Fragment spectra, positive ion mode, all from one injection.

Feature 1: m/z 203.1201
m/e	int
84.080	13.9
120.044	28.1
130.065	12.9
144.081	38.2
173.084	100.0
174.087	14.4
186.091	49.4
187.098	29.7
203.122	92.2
By mass alone: 84.080 C5H10N+. No formula scored well. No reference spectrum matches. RT = 5.2 min

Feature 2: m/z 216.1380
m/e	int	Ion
130.065	5.9	C9H8N+
144.081	21.2	C10H10N+
145.087	6.3
172.076	3.7	C11H10NO+
173.084	85.0	C11H11NO+•
174.089	18.1
186.092	5.0	C12H12NO+
216.138	100.0	C14H18NO+ precursor
Tentatively 2-butyl-3-methyl-1H-quinolin-4-one, CCCCc1[nH]c2ccccc2c(=O)c1C (C14H17NO, [M+H]+). Estimated probability 0.70. RT = 6.0 min.
Chance of each structure for C14H17NO [M+H]+: 70% 2-butyl-3-methyl-1H-quinolin-4-one, CCCCc1[nH]c2ccccc2c(=O)c1C; 30% other

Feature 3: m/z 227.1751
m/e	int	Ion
86.096	68.9	C5H12N+
114.091	11.8	C6H12NO+
117.057	4.5
152.025	4.2
154.159	23.8	C10H20N+
182.153	16.4	C11H20NO+
199.181	20.5	C11H23N2O+
200.184	4.8
227.175	100.0	C12H23N2O2+ precursor
[M+H]+ of C12H22N2O2; a weak lead is Cyclo(L-leucyl-leucyl), CC(C)CC1NC(=O)C(CC(C)C)NC1=O or something close to it. Estimated probability 0.50. RT = 5.1 min.
Chance of each structure for C12H22N2O2 [M+H]+: 50% Cyclo(L-leucyl-leucyl), CC(C)CC1NC(=O)C(CC(C)C)NC1=O; 4% Cyclo-(Leu-Ile), CCC(C)C1N=C(O)C(CC(C)C)N=C1O; 46% other

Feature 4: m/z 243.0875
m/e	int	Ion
70.065	9.7
97.101	7.5
102.055	45.3
103.054	9.3	C8H7+
120.080	20.9
125.096	5.4
130.065	6.4	C9H8N+
145.076	9.4	C9H9N2+
154.073	9.5
170.071	13.1	C10H8N3+
172.087	46.5	C10H10N3+
173.088	8.3
198.066	44.2	C11H8N3O+
216.078	11.4	C11H10N3O2+
243.087	100.0	C12H11N4O2+ precursor
Tentatively lumichrome, Cc1cc2nc3[nH]c(=O)[nH]c(=O)c3nc2cc1C (C12H10N4O2, [M+H]+). Estimated probability 0.58. RT = 4.9 min.
Chance of each structure for C12H10N4O2 [M+H]+: 58% lumichrome, Cc1cc2nc3[nH]c(=O)[nH]c(=O)c3nc2cc1C; 7% 6,9-dimethyl-1H-benzo[g]pteridine-2,4-dione, Cc1ccc(C)c2nc3c(=O)[nH]c(=O)[nH]c3nc12; 5% 8,9-dimethyl-1H-pyrimido[5,4-c]cinnoline-2,4-dione, Cc1cc2nnc3c(=O)[nH]c(=O)[nH]c3c2cc1C; 4% Cc1cc2nc3[nH]c(=O)c(=O)[nH]c3nc2cc1C; 26% other

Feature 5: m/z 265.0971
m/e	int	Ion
167.061	8.9	C11H7N2+ (*c1nccc2c1[nH]c1ccccc12)
185.070	4.9	C11H9N2O+
206.083	57.1	C14H10N2+•
207.089	19.3
219.092	12.9	C15H11N2+
246.094	8.7
247.088	22.0	C16H11N2O+
248.091	7.7
265.098	100.0	C16H13N2O2+ precursor
Likely Perlolyrine, OCc1ccc(-c2nccc3c2[nH]c2ccccc23)o1 (C16H12N2O2, [M+H]+). Estimated probability 0.73. RT = 4.9 min.
Chance of each structure for C16H12N2O2 [M+H]+: 73% Perlolyrine, OCc1ccc(-c2nccc3c2[nH]c2ccccc23)o1; 27% other

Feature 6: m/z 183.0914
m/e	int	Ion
70.064	3.9
115.054	20.3	C9H7+
138.128	9.6
142.064	5.6	C10H8N+
155.155	8.0
168.068	4.2	C11H8N2+•
183.091	100.0	C12H11N2+ precursor
Likely Harman, Cc1nccc2c1[nH]c1ccccc12 (C12H10N2, [M+H]+). Estimated probability 0.86. RT = 3.3 min.
Chance of each structure for C12H10N2 [M+H]+: 86% Harman, Cc1nccc2c1[nH]c1ccccc12; 14% other

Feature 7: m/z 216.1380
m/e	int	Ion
130.066	4.1	C9H8N+
144.081	16.1	C10H10N+
145.087	4.6
159.068	5.5
172.076	3.0	C11H10NO+
173.084	59.5	C11H11NO+•
174.089	12.6
186.091	8.9	C12H12NO+
187.098	6.0	C12H13NO+•
214.123	6.4
216.138	100.0	C14H18NO+ precursor
Tentatively 2-butyl-3-methyl-1H-quinolin-4-one, CCCCc1[nH]c2ccccc2c(=O)c1C (C14H17NO, [M+H]+). Class: Quinolines and derivatives. Estimated probability 0.70. RT = 6.0 min.
Chance of each structure for C14H17NO [M+H]+: 70% 2-butyl-3-methyl-1H-quinolin-4-one, CCCCc1[nH]c2ccccc2c(=O)c1C; 30% other

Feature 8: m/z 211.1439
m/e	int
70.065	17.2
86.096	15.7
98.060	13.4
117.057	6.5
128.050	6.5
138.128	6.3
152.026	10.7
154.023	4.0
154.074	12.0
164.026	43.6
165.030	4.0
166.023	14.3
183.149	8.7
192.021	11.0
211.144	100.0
Ion formula C11H19N2O2+; adduct and structure open. RT = 5.3 min

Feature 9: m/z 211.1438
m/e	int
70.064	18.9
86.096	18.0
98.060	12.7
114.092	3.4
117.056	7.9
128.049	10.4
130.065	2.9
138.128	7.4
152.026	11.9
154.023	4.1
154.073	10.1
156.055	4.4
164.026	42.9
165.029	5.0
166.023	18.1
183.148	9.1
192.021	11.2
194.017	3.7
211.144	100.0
Ion formula C11H19N2O2+; adduct and structure open. RT = 5.4 min

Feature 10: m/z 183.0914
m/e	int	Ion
70.065	4.2
115.054	23.7	C9H7+
138.127	7.6
142.065	4.2	C10H8N+
155.155	5.1
168.069	5.4
183.092	100.0	C12H11N2+ precursor
Likely Harman, Cc1nccc2c1[nH]c1ccccc12 (C12H10N2, [M+H]+). Estimated probability 0.86. RT = 3.4 min.
Chance of each structure for C12H10N2 [M+H]+: 86% Harman, Cc1nccc2c1[nH]c1ccccc12; 14% other

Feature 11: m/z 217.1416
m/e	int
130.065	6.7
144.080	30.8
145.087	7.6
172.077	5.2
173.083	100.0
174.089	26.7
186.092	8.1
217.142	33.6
Tentatively 2-butyl-3-methyl-1H-quinolin-4-one, CCCCc1[nH]c2ccccc2c(=O)c1C (C14H17NO, [M+H]+). The selected precursor is its M+1 isotope peak. Estimated probability 0.63. RT = 6.0 min

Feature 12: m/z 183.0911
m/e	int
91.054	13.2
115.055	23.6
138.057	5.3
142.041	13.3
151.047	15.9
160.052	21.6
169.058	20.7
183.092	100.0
Likely Harman, Cc1nccc2c1[nH]c1ccccc12 (C12H10N2, [M+H]+). RT = 4.0 min

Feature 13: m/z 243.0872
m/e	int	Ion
70.064	7.9
98.060	4.7
102.054	41.4
103.054	4.5	C8H7+
120.081	21.9
125.095	5.0
145.076	11.9	C9H9N2+
154.074	10.5
170.071	13.8	C10H8N3+
172.087	37.5	C10H10N3+
173.090	6.3
198.066	45.0	C11H8N3O+
199.069	4.6
216.077	8.8	C11H10N3O2+
243.087	100.0	C12H11N4O2+ precursor
Tentatively lumichrome, Cc1cc2nc3[nH]c(=O)[nH]c(=O)c3nc2cc1C (C12H10N4O2, [M+H]+). Estimated probability 0.58. RT = 4.9 min.
Chance of each structure for C12H10N4O2 [M+H]+: 58% lumichrome, Cc1cc2nc3[nH]c(=O)[nH]c(=O)c3nc2cc1C; 7% 6,9-dimethyl-1H-benzo[g]pteridine-2,4-dione, Cc1ccc(C)c2nc3c(=O)[nH]c(=O)[nH]c3nc12; 5% 8,9-dimethyl-1H-pyrimido[5,4-c]cinnoline-2,4-dione, Cc1cc2nnc3c(=O)[nH]c(=O)[nH]c3c2cc1C; 4% Cc1cc2nc3[nH]c(=O)c(=O)[nH]c3nc2cc1C; 26% other

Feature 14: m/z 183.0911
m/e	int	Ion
70.064	2.4
115.054	18.2	C9H7+
138.128	8.0
142.065	4.8	C10H8N+
155.154	4.7
168.067	4.8	C11H8N2+•
183.091	100.0	C12H11N2+ precursor
Likely Harman, Cc1nccc2c1[nH]c1ccccc12 (C12H10N2, [M+H]+). Estimated probability 0.86. RT = 3.3 min.
Chance of each structure for C12H10N2 [M+H]+: 86% Harman, Cc1nccc2c1[nH]c1ccccc12; 14% other

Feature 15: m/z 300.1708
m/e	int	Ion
130.065	100.0	C9H8N+
131.068	10.6
300.171	12.0	C17H22N3O2+ precursor
C17H22N3O2+; most likely C17H21N3O2 as [M+H]+. No structure assigned. Estimated probability 0.85. RT = 5.2 min

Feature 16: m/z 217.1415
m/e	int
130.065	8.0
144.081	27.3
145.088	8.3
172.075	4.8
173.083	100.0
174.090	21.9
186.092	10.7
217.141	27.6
No formula scored well. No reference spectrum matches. RT = 6.1 min

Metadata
Sample origin: Burkholderia
Acquired on: impact
Strain: Burkholderia ambifaria H14274
Time: 48 h
Medium: LB
Extract: ethyl acetate
Study: Burkholderia trimethoprim LB
